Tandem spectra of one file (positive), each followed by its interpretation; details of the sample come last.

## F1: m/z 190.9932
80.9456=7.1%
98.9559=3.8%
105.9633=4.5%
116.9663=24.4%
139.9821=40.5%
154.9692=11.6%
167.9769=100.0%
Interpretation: Reads as inorganic or metal-containing ion. (p = 0.80). Observed at 0.5 min.

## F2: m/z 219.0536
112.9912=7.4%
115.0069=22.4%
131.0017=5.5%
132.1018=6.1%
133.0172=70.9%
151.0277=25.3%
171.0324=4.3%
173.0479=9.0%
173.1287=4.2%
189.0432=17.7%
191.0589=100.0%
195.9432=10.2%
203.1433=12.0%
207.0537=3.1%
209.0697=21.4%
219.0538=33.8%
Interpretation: Likely calcium adduct ion: CaC7H15O5+. (p = 0.96). Observed at 0.5 min.

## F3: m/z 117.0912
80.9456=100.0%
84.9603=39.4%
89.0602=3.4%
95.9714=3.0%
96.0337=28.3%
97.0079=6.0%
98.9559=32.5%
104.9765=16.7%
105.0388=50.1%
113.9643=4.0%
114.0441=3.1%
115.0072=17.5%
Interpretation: Ion C6H13O2+, likely [M+H]+ of C6H12O2; structure open. Much of the strong signal is not assigned to this ion. Observed at 0.5 min.

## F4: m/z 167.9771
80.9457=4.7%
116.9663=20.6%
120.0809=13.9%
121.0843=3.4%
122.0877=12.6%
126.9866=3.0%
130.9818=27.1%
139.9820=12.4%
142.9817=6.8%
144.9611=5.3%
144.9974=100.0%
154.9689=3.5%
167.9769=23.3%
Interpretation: Reads as inorganic or metal-containing ion. (p = 0.80). Observed at 0.4 min.

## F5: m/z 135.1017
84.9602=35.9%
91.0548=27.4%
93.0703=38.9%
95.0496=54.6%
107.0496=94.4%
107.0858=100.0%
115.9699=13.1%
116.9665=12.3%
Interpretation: Best ion formula, uncertain: C6H15O3+. Another ion of the same compound would help confirm this. Much of the strong signal is not assigned to this ion. Observed at 0.5 min.

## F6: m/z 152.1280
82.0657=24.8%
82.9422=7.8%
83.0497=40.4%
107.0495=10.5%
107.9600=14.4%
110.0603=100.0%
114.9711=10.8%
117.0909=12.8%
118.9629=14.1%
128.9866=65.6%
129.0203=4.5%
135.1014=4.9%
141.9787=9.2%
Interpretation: Best ion formula, uncertain: C6H18NO3+. This spectrum alone may not be enough to confirm it. Much of the strong signal is not assigned to this ion. Observed at 0.5 min.

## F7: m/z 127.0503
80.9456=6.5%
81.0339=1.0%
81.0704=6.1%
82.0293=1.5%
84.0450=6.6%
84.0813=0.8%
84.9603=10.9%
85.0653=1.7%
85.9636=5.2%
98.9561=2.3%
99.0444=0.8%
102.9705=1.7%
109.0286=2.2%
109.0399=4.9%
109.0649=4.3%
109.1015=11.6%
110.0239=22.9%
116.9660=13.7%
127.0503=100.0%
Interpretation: Ion C5H7N2O2+, likely [M+H]+ of C5H6N2O2; structure open. Observed at 0.4 min.

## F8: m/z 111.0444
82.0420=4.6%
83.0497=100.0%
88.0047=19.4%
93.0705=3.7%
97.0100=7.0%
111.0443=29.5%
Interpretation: Ion C6H7O2+, likely [M+H]+ of C6H6O2; structure open. (p = 0.80). Observed at 0.4 min.
Possible structures for C6H6O2 [M+H]+ (probability): Hydroquinone, Oc1ccc(O)cc1 9%; Resorcinol, Oc1cccc(O)c1 6%; Catechol, Oc1ccccc1O 6%; 5-Methylfurfural, Cc1ccc(C=O)o1 4%; not listed 75%
Assigned peaks: m/z 111.0443 C6H7O2+ precursor; m/z 83.0497 C5H7O+ (CO lost)

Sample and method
Sample origin: Streptomyces albus
Instrument: Q Exactive
Study design: Streptomyces albus ATCC 21838 was grown on ISP2 agar and extracted with butanol and methanol to profile its metabolites.
Preparation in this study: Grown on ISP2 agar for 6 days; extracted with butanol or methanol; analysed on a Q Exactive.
Time: 6 days
Medium: ISP2 agar
Strain: ATCC 21838
Study: Streptomyces albus ATCC 21838
